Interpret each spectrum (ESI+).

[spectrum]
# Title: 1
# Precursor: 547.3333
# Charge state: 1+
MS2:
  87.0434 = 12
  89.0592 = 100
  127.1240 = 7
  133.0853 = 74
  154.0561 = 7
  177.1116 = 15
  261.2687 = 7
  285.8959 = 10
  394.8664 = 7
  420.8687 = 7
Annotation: Best ion formula, uncertain: C24H51O13+. Another ion of the same compound would help confirm this. Estimated probability 0.69. Elutes at 218 s.

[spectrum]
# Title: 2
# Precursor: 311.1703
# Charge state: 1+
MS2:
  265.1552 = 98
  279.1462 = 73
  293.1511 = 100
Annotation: Composition C13H27O8+; not identified further. This scan alone may not settle the call. Elutes at 203 s.

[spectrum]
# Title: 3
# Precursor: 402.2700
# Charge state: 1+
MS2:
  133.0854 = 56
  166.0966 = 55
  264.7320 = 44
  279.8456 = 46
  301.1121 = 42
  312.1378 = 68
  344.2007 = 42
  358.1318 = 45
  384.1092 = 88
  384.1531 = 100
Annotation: Best ion formula, uncertain: C17H40NO9+. This scan alone may not settle the call. Elutes at 165 s.

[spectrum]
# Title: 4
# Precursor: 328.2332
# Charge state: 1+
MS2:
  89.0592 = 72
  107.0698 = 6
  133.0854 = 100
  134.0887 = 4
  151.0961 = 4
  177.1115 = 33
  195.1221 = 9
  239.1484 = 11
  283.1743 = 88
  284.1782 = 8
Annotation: Fragments: 283.1743 C12H27O7+, 177.1115 C8H17O4+, 133.0854 C6H13O3+, 89.0592 C4H9O2+. Ion C14H34NO7+, likely [M+NH4]+ of C14H30O7; structure open. Class: Organooxygen compounds. Estimated probability 0.89. Elutes at 158 s.
Possible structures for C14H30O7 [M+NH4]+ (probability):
0.61 CCOCCOCCOCCOCCOCCOCCO
0.39 not listed

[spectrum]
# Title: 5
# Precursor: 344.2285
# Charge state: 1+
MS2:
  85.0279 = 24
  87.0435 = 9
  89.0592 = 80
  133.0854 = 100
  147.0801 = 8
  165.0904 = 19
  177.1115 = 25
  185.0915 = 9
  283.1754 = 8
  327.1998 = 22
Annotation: Peaks explained: 133.0854 C6H13O3+, 89.0592 C4H9O2+. Likely heptaethylene glycol, OCCOCCOCCOCCOCCOCCOCCO (C14H30O8, [M+NH4]+). Class: Organooxygen compounds. Estimated probability 0.77. Elutes at 153 s.
Possible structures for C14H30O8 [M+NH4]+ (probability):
0.77 heptaethylene glycol, OCCOCCOCCOCCOCCOCCOCCO
0.23 not listed

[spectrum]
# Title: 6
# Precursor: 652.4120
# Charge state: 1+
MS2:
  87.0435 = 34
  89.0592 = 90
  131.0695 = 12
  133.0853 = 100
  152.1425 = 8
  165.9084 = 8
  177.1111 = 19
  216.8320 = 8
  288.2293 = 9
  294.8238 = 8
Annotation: Assigned ions: 133.0853 C6H13O3+, 89.0592 C4H9O2+, 87.0435 C4H7O2+. Likely HO-PEG14-OH, OCCOCCOCCOCCOCCOCCOCCOCCOCCOCCOCCOCCOCCOCCO (C28H58O15, [M+NH4]+). Class: Organooxygen compounds. Estimated probability 0.83. Elutes at 236 s.
Possible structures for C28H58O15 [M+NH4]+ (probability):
0.83 HO-PEG14-OH, OCCOCCOCCOCCOCCOCCOCCOCCOCCOCCOCCOCCOCCOCCO
0.17 not listed

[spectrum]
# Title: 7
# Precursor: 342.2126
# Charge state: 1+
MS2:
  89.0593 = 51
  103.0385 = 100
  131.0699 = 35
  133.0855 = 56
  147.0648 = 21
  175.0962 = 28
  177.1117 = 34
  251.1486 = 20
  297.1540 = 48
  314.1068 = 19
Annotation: Fragments: 133.0855 C6H13O3+, 103.0385 C4H7O3+. Tentatively CCOC(=O)COCCOCCOCCOCCOCCO or a related isomer (C14H28O8, [M+NH4]+). Estimated probability 0.51. Elutes at 159 s.
Possible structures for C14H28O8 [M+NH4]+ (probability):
0.42 CCOC(=O)COCCOCCOCCOCCOCCO
0.58 not listed

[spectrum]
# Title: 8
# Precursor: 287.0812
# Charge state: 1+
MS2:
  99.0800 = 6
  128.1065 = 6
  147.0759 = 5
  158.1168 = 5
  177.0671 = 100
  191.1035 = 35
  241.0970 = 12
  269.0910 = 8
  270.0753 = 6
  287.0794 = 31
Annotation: Best ion formula, uncertain: C9H21O6P2+. Estimated probability 0.61. Elutes at 191 s.
Possible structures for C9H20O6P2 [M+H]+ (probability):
0.24 CCC1(COP(C)(=O)OC)COP(C)(=O)OC1
0.13 COP1(=O)OC(C)(P(=O)(OC)OC)CC1(C)C
0.05 COP(=O)(OC)C1(P(=O)(OC)OC)CCCC1 (in silico)
0.58 not listed

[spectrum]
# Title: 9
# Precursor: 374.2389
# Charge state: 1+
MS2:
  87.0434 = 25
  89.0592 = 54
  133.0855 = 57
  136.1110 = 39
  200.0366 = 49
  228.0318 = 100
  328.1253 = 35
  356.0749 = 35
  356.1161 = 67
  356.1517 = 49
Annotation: Composition C15H36NO9+; not identified further. This scan alone may not settle the call. Elutes at 166 s.

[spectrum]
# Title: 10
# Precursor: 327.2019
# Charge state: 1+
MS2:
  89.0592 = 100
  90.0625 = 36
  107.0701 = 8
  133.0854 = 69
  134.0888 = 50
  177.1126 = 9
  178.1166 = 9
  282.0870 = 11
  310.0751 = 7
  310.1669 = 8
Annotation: Best structure, with high confidence: heptaethylene glycol, OCCOCCOCCOCCOCCOCCOCCO (C14H30O8, [M+H]+). This scan alone may not settle the call. Estimated probability 0.92. Elutes at 151 s.
Possible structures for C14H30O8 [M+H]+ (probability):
0.92 heptaethylene glycol, OCCOCCOCCOCCOCCOCCOCCO
0.08 not listed

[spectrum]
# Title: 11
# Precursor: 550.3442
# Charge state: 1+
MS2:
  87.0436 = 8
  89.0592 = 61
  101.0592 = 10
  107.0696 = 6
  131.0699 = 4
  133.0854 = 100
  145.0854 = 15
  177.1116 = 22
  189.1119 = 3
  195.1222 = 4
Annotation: Assigned ions: 133.0854 C6H13O3+, 89.0592 C4H9O2+. Tentatively OCCOCCOCCOCC(COCCOCCO)(COCCOCCO)COCCOCCO or a related isomer (C23H48O13, [M+NH4]+). Estimated probability 0.52. Elutes at 216 s.

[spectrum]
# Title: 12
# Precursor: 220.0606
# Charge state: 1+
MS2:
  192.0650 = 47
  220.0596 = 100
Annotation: Tentatively 4-hydroxy-8-methoxyquinoline-2-carboxylic acid, COc1cccc2c(O)cc(C(=O)O)nc12 (C11H9NO4, [M+H]+). Class: Quinolines and derivatives. This scan alone may not settle the call. Estimated probability 0.51. Elutes at 189 s.
Possible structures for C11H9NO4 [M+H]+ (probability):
0.51 4-hydroxy-8-methoxyquinoline-2-carboxylic acid, COc1cccc2c(O)cc(C(=O)O)nc12
0.49 not listed

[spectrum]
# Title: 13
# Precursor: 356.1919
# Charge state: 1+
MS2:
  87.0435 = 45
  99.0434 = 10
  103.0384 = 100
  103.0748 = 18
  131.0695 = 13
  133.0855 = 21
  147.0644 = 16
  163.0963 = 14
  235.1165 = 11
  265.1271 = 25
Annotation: Main product ions: 265.1271 C11H21O7+, 103.0384 C4H7O3+, 87.0435 C4H7O2+. Tentatively CCOC(=O)COCCOCCOCCOCCOCC(=O)O (C14H26O9, [M+NH4]+). Class: Carboxylic acids and derivatives. Estimated probability 0.67. Elutes at 163 s.
Possible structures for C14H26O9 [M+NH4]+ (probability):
0.67 CCOC(=O)COCCOCCOCCOCCOCC(=O)O
0.33 not listed

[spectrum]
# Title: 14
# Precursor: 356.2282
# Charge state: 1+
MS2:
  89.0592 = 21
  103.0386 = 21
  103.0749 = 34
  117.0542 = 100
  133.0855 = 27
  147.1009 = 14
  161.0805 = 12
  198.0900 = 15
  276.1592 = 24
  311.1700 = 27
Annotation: Assigned ions: 311.1700 C13H27O8+, 133.0855 C6H13O3+, 117.0542 C5H9O3+, 103.0749 C5H11O2+. Ion C15H34NO8+, likely [M+NH4]+ of C15H30O8; structure open. Estimated probability 0.89. Elutes at 203 s.
Possible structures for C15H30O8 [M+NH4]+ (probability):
0.30 CCOCCOCCOCCOCCOCCOCC(=O)OC
0.04 CCOC(=O)CCOCCOCCOCCOCCOCCO
0.66 not listed

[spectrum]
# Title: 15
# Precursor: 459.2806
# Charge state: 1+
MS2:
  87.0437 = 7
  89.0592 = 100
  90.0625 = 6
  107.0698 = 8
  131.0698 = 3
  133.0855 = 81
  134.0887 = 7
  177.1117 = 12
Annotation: Assigned ions: 133.0855 C6H13O3+, 89.0592 C4H9O2+. Tentatively decaethylene glycol, OCCOCCOCCOCCOCCOCCOCCOCCOCCOCCO (C20H42O11, [M+H]+). Estimated probability 0.70. Elutes at 197 s.
Possible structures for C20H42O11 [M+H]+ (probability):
0.70 decaethylene glycol, OCCOCCOCCOCCOCCOCCOCCOCCOCCOCCO
0.30 not listed

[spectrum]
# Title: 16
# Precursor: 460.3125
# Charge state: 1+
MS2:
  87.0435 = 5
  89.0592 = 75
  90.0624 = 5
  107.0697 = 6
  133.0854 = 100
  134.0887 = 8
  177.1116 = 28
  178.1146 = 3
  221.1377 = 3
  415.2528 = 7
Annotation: Main product ions: 415.2528 C18H39O10+, 177.1116 C8H17O4+, 133.0854 C6H13O3+, 89.0592 C4H9O2+. Tentatively PEG-10EO, CCOCCOCCOCCOCCOCCOCCOCCOCCOCCO (C20H42O10, [M+NH4]+). Class: Organooxygen compounds. Estimated probability 0.55. Elutes at 209 s.
Possible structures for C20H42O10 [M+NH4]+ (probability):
0.55 PEG-10EO, CCOCCOCCOCCOCCOCCOCCOCCOCCOCCO
0.45 not listed

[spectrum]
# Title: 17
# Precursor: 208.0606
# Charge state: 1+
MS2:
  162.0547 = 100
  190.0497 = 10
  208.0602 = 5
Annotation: Assigned ions: 190.0497 C10H8NO3+, 162.0547 C9H8NO2+. Ion C10H10NO4+, likely [M+H]+ of C10H9NO4; structure open. Estimated probability 0.73. Elutes at 164 s.
Possible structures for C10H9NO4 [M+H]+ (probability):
0.14 6,8-dihydroxy-3,4-dihydroisoquinoline-3-carboxylic acid, O=C(O)C1Cc2cc(O)cc(O)c2C=N1
0.08 JS-1, O=C(O)C1Cc2cc(O)c(O)cc2C=N1
0.03 2-methyl-5,6-dioxo-1,3-dihydroindole-2-carboxylic acid, CC1(C(=O)O)CC2=CC(=O)C(=O)C=C2N1
0.75 not listed

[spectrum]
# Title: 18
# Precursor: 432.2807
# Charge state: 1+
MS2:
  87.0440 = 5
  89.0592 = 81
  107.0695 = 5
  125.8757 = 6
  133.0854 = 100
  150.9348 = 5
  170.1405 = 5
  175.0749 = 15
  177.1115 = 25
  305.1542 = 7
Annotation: Main product ions: 177.1115 C8H17O4+, 175.0749 C11H11O2+, 133.0854 C6H13O3+, 107.0695 C4H11O3+, 89.0592 C4H9O2+, 87.0440 C4H7O2+. Likely Nonaethylene glycol, OCCOCCOCCOCCOCCOCCOCCOCCOCCO (C18H38O10, [M+NH4]+). Class: Organooxygen compounds. Estimated probability 0.84. Elutes at 184 s.
Possible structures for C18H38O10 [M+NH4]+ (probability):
0.84 Nonaethylene glycol, OCCOCCOCCOCCOCCOCCOCCOCCOCCO
0.16 not listed

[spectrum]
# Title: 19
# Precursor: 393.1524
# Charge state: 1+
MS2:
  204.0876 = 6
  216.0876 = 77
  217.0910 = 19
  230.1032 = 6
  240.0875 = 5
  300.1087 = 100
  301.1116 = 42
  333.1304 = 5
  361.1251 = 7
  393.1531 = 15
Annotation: Peaks explained: 300.1087 C14H14N5O3+, 216.0876 C10H10N5O+. Tentatively COC(=O)NC(C(=O)OC)C(O)Cc1c(C)nc2n(C)c3nc[nH]c3c(=O)n12 (C16H20N6O6, [M+H]+). Class: Carboxylic acids and derivatives. Estimated probability 0.66. Elutes at 190 s.
Possible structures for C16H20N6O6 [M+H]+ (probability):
0.66 COC(=O)NC(C(=O)OC)C(O)Cc1c(C)nc2n(C)c3nc[nH]c3c(=O)n12
0.03 COC(=O)NC(CC(O)c1c(C)nc2n(C)c3nc[nH]c3c(=O)n12)C(=O)OC (in silico)
0.31 not listed

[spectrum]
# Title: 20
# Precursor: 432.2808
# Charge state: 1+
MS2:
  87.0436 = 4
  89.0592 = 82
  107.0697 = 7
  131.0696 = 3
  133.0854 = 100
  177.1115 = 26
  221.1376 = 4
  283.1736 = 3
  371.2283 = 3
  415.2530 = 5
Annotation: Assigned ions: 133.0854 C6H13O3+, 89.0592 C4H9O2+. Likely Nonaethylene glycol, OCCOCCOCCOCCOCCOCCOCCOCCOCCO (C18H38O10, [M+NH4]+). Class: Organooxygen compounds. Estimated probability 0.88. Elutes at 207 s.
Possible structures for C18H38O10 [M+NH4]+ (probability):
0.88 Nonaethylene glycol, OCCOCCOCCOCCOCCOCCOCCOCCOCCO
0.12 not listed

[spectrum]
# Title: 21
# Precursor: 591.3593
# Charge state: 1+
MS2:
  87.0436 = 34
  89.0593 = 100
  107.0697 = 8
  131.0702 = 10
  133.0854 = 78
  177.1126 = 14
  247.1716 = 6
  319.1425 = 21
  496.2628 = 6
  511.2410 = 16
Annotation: Likely HO-PEG13-OH, OCCOCCOCCOCCOCCOCCOCCOCCOCCOCCOCCOCCOCCO or a close isomer (C26H54O14, [M+H]+). This scan alone may not settle the call. Estimated probability 0.71. Elutes at 228 s.
Possible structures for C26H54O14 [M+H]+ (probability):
0.28 HO-PEG13-OH, OCCOCCOCCOCCOCCOCCOCCOCCOCCOCCOCCOCCOCCO
0.72 not listed

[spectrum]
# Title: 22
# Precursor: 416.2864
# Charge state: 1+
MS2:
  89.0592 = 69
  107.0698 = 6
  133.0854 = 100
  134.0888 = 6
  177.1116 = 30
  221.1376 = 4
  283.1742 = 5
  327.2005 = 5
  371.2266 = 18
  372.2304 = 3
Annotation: Assigned ions: 133.0854 C6H13O3+, 89.0592 C4H9O2+. Ion C18H42NO9+, likely [M+NH4]+ of C18H38O9; structure open. Class: Organooxygen compounds. Estimated probability 0.84. Elutes at 194 s.
Possible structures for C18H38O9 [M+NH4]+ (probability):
0.41 3,6,9,12,15,18,21,24-octaoxahexacosan-1-ol, CCOCCOCCOCCOCCOCCOCCOCCOCCO
0.59 not listed

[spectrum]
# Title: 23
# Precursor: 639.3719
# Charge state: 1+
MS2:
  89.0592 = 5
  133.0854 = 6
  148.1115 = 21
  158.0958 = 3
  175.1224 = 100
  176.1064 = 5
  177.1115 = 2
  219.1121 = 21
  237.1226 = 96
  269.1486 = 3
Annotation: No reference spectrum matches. Ranked ion formulas (unconfirmed): C29H55N2O13+ 0.10. Low-mass fragments fit 148.1115 C10H14N+, 133.0854 C6H13O3+. Elutes at 195 s.

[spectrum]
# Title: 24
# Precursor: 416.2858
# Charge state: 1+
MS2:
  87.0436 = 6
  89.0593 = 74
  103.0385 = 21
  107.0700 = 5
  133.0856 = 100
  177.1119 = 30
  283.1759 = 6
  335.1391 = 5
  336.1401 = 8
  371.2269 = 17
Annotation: Fragments: 177.1119 C8H17O4+, 133.0856 C6H13O3+, 103.0385 C4H7O3+, 89.0593 C4H9O2+. Ion C18H42NO9+, likely [M+NH4]+ of C18H38O9; structure open. Class: Organooxygen compounds. Estimated probability 0.81. Elutes at 171 s.
Possible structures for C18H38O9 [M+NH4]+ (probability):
0.41 3,6,9,12,15,18,21,24-octaoxahexacosan-1-ol, CCOCCOCCOCCOCCOCCOCCOCCOCCO
0.59 not listed

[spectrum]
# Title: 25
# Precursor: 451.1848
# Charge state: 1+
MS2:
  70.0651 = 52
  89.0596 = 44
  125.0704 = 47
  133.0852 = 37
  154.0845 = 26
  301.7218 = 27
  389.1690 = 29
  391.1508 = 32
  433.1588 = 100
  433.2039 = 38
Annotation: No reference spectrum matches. No formula scored well. Low-mass fragments fit 133.0852 C6H13O3+, 125.0704 C6H9N2O+, 89.0596 C4H9O2+, 70.0651 C4H8N+. Possible markers: 133.0852 (polyethylene glycol unit), 89.0596 (polyethylene glycol unit), 70.0651 (proline immonium). Elutes at 170 s.

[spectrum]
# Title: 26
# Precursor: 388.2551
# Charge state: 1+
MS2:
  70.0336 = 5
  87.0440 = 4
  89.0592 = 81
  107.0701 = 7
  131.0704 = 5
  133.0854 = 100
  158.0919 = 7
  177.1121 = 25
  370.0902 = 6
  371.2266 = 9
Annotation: Fragments: 177.1121 C8H17O4+, 133.0854 C6H13O3+, 89.0592 C4H9O2+. Likely Octaethylene glycol, OCCOCCOCCOCCOCCOCCOCCOCCO (C16H34O9, [M+NH4]+). Class: Organooxygen compounds. Estimated probability 0.89. Elutes at 169 s.
Possible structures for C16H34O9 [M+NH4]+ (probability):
0.89 Octaethylene glycol, OCCOCCOCCOCCOCCOCCOCCOCCO
0.11 not listed

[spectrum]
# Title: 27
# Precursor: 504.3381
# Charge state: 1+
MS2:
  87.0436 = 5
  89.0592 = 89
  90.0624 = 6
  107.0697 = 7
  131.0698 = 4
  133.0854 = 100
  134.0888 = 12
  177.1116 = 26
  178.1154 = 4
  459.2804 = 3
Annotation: Assigned ions: 177.1116 C8H17O4+, 133.0854 C6H13O3+, 107.0697 C4H11O3+, 89.0592 C4H9O2+. Tentatively CCOCCOCCOCCOCCOCCOCCOCCOCCOCCOCCO (C22H46O11, [M+NH4]+). Class: Organooxygen compounds. Estimated probability 0.63. Elutes at 219 s.
Possible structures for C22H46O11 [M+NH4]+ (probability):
0.63 CCOCCOCCOCCOCCOCCOCCOCCOCCOCCOCCO
0.03 OCCOCCOCCOCCOCCCCOCCOCCOCCOCCOCCO
0.34 not listed

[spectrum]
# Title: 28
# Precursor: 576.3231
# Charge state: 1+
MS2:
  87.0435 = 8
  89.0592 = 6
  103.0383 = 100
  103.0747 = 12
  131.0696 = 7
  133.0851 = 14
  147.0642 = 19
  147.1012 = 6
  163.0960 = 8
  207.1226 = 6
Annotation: Fragment formulas: 147.0642 C6H11O4+, 133.0851 C6H13O3+, 103.0747 C5H11O2+, 103.0383 C4H7O3+. Ion C24H50NO14+, likely [M+NH4]+ of C24H46O14; structure open. Class: Carboxylic acids and derivatives. Estimated probability 0.83. Elutes at 237 s.
Possible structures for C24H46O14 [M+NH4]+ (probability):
0.27 COC(=O)CCOCCOCCOCCOCCOCCOCCOCCOCCOCCOCC(=O)O
0.14 O=CCOCCOCCOCCOCCOCCOCCOCCOCCOCCOCCOCC(=O)O
0.14 CC(=O)OCCOCCOCCOCCOCCOCCOCCOCCOCCOCCOCC(=O)O
0.04 COC(=O)COCCOCCOCCOCCOCCOCCOCCOCCOCCOCC(=O)OC
0.41 not listed

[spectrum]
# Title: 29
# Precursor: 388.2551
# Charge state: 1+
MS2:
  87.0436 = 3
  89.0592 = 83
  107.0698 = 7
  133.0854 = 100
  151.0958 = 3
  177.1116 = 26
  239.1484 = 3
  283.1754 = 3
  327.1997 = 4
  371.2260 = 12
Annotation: Main product ions: 177.1116 C8H17O4+, 133.0854 C6H13O3+, 89.0592 C4H9O2+. Likely Octaethylene glycol, OCCOCCOCCOCCOCCOCCOCCOCCO (C16H34O9, [M+NH4]+). Class: Organooxygen compounds. Estimated probability 0.89. Elutes at 194 s.
Possible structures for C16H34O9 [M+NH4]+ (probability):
0.89 Octaethylene glycol, OCCOCCOCCOCCOCCOCCOCCOCCO
0.11 not listed

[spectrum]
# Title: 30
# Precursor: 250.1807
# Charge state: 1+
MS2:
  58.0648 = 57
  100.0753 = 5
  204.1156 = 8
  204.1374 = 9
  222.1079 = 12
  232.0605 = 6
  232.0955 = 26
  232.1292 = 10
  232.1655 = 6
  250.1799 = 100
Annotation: Main product ions: 204.1374 C13H18NO+, 58.0648 C3H8N+. Ion C15H24NO2+, likely [M+H]+ of C15H23NO2; structure open. Elutes at 188 s.

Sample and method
Source given for the study: environmental samples
Instrument: LTQ Orbitrap Elite
Study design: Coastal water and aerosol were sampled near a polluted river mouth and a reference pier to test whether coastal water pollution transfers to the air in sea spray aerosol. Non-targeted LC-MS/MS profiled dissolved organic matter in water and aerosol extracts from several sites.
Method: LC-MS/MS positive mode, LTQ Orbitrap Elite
Setting: river water (Tijuana River)
Site: Tijuana River
Latitude and longitude as deposited: 32.55 N, 117.08 W
Material: seawater or river water
Extract: PPL solid-phase extraction
Study: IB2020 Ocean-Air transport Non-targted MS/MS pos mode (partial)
